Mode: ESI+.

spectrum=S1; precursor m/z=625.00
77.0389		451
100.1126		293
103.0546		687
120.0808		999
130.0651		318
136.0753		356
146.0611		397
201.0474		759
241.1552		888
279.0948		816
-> Likely inorganic or metal-containing ion. A better scan would help confirm this. RT = 1.1 min

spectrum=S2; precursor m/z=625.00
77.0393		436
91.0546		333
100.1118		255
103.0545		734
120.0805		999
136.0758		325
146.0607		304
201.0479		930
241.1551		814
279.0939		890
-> Likely inorganic or metal-containing ion. A better scan would help confirm this. RT = 1.1 min

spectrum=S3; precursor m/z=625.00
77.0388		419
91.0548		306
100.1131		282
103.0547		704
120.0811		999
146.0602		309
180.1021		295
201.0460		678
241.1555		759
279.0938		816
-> Likely inorganic or metal-containing ion. A better scan would help confirm this. RT = 1.1 min

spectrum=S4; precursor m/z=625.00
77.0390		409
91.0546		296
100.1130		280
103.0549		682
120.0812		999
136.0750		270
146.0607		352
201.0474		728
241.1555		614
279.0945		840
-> Likely inorganic or metal-containing ion. A better scan would help confirm this. RT = 1.2 min

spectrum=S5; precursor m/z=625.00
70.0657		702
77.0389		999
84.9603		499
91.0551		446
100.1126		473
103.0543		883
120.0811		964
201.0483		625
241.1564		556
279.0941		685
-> Likely inorganic or metal-containing ion. A better scan would help confirm this. RT = 1.2 min

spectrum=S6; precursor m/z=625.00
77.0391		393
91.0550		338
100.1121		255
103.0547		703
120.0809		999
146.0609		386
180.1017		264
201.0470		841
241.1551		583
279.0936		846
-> Likely inorganic or metal-containing ion. A better scan would help confirm this. RT = 1.2 min

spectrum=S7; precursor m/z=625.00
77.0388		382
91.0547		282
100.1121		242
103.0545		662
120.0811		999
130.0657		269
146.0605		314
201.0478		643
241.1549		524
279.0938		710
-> Likely inorganic or metal-containing ion. A better scan would help confirm this. RT = 1.2 min

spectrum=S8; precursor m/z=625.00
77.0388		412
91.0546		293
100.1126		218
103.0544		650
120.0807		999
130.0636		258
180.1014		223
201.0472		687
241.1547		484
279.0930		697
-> Likely inorganic or metal-containing ion. A better scan would help confirm this. RT = 1.2 min

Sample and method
Source given for the study: cover crops
Method: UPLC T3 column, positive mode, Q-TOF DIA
Material: root exudate
Setting: hydroponic
Study: CoverCrop RootExudates LCMS/MS DIA
Repository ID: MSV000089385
